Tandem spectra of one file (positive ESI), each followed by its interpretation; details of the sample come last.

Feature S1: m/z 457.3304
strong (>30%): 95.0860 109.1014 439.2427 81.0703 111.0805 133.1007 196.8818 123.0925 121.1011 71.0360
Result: Ion formula probably C29H45O4+. Confidence 0.85. RT = 4.2 min.
Annotated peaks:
  81.0703: C6H9+
  95.0860: C7H11+
  109.1014: C8H13+
  111.0805: C7H11O+
  121.1011: C9H13+
  133.1007: C10H13+
Candidates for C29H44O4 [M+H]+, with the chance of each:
  COC1C2=CC(=O)CCC2(C)C2CCC3(C)C(=C2C1O)C(O)CC3C(C)C=CC(C)C(C)C: 0.11
  Eringiacetal A, CC(C)C(C)C=CC(C)C1CCC2=C3C4(C)OC56CC(O)CCC5(C)C3(CCC21C)OC4O6: 0.05
  other: 0.84

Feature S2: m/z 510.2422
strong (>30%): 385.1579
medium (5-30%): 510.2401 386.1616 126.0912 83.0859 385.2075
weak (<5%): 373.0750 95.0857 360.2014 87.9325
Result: Small ions: 126.0912 C7H12NO+, 83.0859 C6H11+. RT = 4.5 min

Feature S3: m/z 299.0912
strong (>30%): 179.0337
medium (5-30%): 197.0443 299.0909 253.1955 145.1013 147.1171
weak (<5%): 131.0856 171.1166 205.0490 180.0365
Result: Ion formula probably C17H15O5+. Confidence 0.51. RT = 4.8 min.
Annotated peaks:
  179.0337: C9H7O4+ loss of C8H8O
  197.0443: C9H9O5+ loss of C8H6
  299.0909: C17H15O5+ (precursor)

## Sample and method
Species: Rattus norvegicus
Acquired on: Q Exactive
Treatment: prebiotic diet (GOS and polydextrose)
Time: time point 2
Latitude and longitude as deposited: 42.06 N, 87.67 W
Method: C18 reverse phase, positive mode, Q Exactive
Extract: methanol-water methanol-water (1:1)
Strain: Sprague Dawley
Material: feces
Project: ONR Primary - Stool and Plasma
